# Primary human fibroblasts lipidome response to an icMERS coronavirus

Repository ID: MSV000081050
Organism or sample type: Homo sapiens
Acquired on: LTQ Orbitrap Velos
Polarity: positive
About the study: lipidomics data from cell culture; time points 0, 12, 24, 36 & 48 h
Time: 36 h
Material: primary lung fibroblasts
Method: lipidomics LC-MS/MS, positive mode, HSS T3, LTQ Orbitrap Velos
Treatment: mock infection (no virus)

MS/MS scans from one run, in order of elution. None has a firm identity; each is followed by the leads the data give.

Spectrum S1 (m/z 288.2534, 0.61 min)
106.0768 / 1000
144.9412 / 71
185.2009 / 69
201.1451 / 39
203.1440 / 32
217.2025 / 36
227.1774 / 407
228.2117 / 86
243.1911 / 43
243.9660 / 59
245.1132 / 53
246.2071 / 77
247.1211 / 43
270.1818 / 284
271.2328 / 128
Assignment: Composition C16H34NO3+; not identified further. A better scan would help confirm this.

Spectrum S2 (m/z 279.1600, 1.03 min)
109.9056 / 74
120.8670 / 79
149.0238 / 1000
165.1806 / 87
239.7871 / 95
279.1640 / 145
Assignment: C16H23O4+; most likely C16H22O4 as [M+H]+. No structure assigned. Class: Benzene and substituted derivatives. Estimated probability 0.78.
Chance of each structure for C16H22O4 [M+H]+: Diisobutyl phthalate, CC(C)COC(=O)c1ccccc1C(=O)OCC(C)C: 30%; Dibutyl phthalate, CCCCOC(=O)c1ccccc1C(=O)OCCCC: 5%; Octyl hydrogen phthalate, CCCCCCCCOC(=O)c1ccccc1C(=O)O: 5%; other: 60%
Assigned peaks: 149.0238 C8H5O3+ (loss of C8H18O)

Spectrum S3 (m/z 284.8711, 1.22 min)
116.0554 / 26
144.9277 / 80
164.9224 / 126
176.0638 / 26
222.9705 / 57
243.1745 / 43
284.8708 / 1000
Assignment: Likely inorganic or metal-containing ion. Estimated probability 0.80.

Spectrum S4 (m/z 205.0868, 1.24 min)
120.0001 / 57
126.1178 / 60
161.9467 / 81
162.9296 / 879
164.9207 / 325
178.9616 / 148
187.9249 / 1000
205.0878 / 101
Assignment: Likely inorganic or metal-containing ion. Estimated probability 0.80.

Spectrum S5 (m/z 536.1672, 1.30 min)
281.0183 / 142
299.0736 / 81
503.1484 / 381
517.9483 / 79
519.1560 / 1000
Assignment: Likely siloxane background ion. A better scan would help confirm this. Estimated probability 0.93.

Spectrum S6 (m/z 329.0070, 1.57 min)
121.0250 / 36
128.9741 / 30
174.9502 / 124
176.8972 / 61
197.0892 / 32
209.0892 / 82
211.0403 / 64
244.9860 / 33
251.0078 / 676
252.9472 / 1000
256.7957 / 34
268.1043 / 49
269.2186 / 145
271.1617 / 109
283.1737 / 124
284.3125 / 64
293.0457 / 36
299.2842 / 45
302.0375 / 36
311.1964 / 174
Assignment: Likely inorganic or metal-containing ion. A better scan would help confirm this. Estimated probability 0.66.

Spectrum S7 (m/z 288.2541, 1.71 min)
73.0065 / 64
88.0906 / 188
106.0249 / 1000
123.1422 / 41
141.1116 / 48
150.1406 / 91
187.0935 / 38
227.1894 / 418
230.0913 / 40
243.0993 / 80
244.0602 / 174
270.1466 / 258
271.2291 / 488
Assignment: Tentative composition C16H34NO3+. Some main peaks are unassigned, so the spectrum may be mixed.

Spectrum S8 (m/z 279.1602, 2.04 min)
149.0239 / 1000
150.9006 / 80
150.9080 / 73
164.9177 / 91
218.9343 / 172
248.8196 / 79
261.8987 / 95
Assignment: C16H23O4+; most likely C16H22O4 as [M+H]+. No structure assigned. Class: Benzene and substituted derivatives. Estimated probability 0.74.
Chance of each structure for C16H22O4 [M+H]+: Dibutyl phthalate, CCCCOC(=O)c1ccccc1C(=O)OCCCC: 21%; Octyl hydrogen phthalate, CCCCCCCCOC(=O)c1ccccc1C(=O)O: 4%; Diisobutyl phthalate, CC(C)COC(=O)c1ccccc1C(=O)OCC(C)C: 4%; other: 71%
Assigned peaks: 149.0239 C8H5O3+ (loss of C8H18O)

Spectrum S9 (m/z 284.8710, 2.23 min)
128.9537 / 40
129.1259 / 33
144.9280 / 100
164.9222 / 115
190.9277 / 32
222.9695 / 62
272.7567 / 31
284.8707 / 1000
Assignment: Likely inorganic or metal-containing ion. Estimated probability 0.80.

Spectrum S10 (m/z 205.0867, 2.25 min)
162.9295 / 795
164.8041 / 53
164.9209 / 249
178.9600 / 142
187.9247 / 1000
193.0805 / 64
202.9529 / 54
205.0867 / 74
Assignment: Likely inorganic or metal-containing ion. Estimated probability 0.80.

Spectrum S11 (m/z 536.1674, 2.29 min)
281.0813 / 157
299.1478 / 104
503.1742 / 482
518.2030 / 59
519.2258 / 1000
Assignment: Likely siloxane background ion. A better scan would help confirm this. Estimated probability 0.93.

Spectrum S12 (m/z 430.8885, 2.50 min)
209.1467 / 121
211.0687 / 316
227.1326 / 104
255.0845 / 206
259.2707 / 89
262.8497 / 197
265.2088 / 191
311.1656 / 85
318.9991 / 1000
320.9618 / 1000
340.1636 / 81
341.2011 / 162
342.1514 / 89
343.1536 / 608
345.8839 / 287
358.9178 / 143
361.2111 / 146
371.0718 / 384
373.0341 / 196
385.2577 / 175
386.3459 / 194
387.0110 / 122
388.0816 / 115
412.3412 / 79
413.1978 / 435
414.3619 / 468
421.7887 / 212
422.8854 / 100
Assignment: Likely inorganic or metal-containing ion. A better scan would help confirm this. Estimated probability 0.55.

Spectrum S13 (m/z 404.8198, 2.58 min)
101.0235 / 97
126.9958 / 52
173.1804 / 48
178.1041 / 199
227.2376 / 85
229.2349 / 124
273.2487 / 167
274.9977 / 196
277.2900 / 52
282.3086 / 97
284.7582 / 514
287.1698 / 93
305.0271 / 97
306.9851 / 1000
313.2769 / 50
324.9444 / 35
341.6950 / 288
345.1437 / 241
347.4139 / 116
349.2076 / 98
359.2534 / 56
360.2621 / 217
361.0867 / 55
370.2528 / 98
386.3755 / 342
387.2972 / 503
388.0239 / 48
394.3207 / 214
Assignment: Likely inorganic or metal-containing ion. A better scan would help confirm this. Estimated probability 0.76.

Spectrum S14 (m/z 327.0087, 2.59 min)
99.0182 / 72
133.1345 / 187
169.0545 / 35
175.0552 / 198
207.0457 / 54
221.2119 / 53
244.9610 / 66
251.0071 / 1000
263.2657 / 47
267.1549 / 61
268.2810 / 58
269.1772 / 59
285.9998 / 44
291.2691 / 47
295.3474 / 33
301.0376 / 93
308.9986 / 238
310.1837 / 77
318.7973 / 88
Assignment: Tentative composition C9H19Cl3O4P+. A better scan would help confirm this. Some main peaks are unassigned, so the spectrum may be mixed.

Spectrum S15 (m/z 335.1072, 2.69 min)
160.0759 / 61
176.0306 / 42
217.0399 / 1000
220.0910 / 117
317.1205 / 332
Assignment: [M+H]+ of C16H18N2O4S; probably Penicillin G, CC1(C)SC2C(NC(=O)Cc3ccccc3)C(=O)N2C1C(=O)O or a near isomer. A better scan would help confirm this. Estimated probability 0.83.
Chance of each structure for C16H18N2O4S [M+H]+: Penicillin G, CC1(C)SC2C(NC(=O)Cc3ccccc3)C(=O)N2C1C(=O)O: 83%; benzylpenicillenic acid, CC(C)(S)C(NC=C1N=C(Cc2ccccc2)OC1=O)C(=O)O: 3%; other: 14%
Assigned peaks: 160.0759 C10H10NO+ (loss of C6H9NO3S)

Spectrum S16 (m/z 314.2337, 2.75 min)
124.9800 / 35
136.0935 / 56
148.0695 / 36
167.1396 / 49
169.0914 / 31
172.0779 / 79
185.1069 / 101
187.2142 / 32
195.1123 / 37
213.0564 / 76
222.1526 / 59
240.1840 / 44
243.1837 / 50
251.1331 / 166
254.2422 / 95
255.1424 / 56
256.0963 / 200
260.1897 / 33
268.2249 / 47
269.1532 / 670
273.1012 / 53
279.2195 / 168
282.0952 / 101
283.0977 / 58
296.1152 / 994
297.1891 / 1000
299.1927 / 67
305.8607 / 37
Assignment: Tentative composition C17H32NO4+. A better scan would help confirm this. Some main peaks are unassigned, so the spectrum may be mixed.

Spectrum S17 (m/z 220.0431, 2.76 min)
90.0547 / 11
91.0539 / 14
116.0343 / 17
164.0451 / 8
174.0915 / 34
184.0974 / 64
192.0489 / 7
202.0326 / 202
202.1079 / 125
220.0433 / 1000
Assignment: Tentative composition C11H10NO2S+. A better scan would help confirm this.

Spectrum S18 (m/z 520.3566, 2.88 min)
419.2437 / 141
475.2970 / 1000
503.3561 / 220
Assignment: Tentatively bis(2,4-ditert-butylphenyl) ethyl phosphate, CCOP(=O)(Oc1ccc(C(C)(C)C)cc1C(C)(C)C)Oc1ccc(C(C)(C)C)cc1C(C)(C)C (C30H47O4P, [M+NH4]+). A better scan would help confirm this. Estimated probability 0.58.
Chance of each structure for C30H47O4P [M+NH4]+: bis(2,4-ditert-butylphenyl) ethyl phosphate, CCOP(=O)(Oc1ccc(C(C)(C)C)cc1C(C)(C)C)Oc1ccc(C(C)(C)C)cc1C(C)(C)C: 58%; other: 42%
Assigned peaks: 475.2970 C28H44O4P+ (loss of C2H7N)

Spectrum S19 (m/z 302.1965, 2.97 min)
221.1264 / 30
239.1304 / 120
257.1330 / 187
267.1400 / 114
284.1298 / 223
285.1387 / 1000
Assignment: Tentative composition C15H28NO5+. A better scan would help confirm this. Some main peaks are unassigned, so the spectrum may be mixed.
